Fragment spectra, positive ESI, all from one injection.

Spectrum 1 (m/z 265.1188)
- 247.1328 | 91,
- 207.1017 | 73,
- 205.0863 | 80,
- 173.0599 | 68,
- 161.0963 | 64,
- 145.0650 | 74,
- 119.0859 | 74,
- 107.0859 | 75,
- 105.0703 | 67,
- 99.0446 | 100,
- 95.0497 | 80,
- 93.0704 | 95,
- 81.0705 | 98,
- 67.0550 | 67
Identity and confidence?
[M+H]+ of C13H16N2O4, probably Phenylacetylglutamine, NC(=O)CCC(NC(=O)Cc1ccccc1)C(=O)O. Class: Carboxylic acids and derivatives. This scan alone may not settle the call. Estimated probability 0.73. tR 4.7 min.
Ranked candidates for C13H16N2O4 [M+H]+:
- Phenylacetylglutamine, NC(=O)CCC(NC(=O)Cc1ccccc1)C(=O)O (0.73)
- none of these (0.27)
Peak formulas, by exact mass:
- m/z 67.0550 C5H7+
- m/z 81.0705 C6H9+
- m/z 93.0704 C7H9+ (*Cc1ccccc1)
- m/z 95.0497 C6H7O+
- m/z 99.0446 C5H7O2+
- m/z 105.0703 C8H9+
- m/z 107.0859 C8H11+
- m/z 119.0859 C9H11+
- m/z 145.0650 C10H9O+
- m/z 161.0963 C11H13O+
- m/z 173.0599 C11H9O2+
- m/z 205.0863 C12H13O3+
- m/z 207.1017 C12H15O3+

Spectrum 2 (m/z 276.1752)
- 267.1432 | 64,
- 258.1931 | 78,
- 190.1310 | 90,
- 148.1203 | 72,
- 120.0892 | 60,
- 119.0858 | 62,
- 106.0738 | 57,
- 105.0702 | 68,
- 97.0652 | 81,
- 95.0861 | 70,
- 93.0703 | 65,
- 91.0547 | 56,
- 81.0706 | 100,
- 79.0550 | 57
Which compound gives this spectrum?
Ion formula probably C20H22N+. This scan alone may not settle the call. tR 4.7 min.

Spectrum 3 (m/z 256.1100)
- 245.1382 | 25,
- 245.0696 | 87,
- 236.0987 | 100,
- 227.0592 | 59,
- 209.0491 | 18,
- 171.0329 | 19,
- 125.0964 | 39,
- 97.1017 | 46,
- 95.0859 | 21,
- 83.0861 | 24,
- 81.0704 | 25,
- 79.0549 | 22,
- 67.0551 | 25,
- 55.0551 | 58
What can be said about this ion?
Ion formula probably C13H19ClNO2+. This scan alone may not settle the call. tR 4.7 min.

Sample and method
Source given for the study: chemicals
MS platform: Q Exactive Plus
Sample: setting: Bench surface; time: 45 min; dose: 0.1 uM; material: carnitine
Data set: Swabbing Project Massive Documents data
Keywords: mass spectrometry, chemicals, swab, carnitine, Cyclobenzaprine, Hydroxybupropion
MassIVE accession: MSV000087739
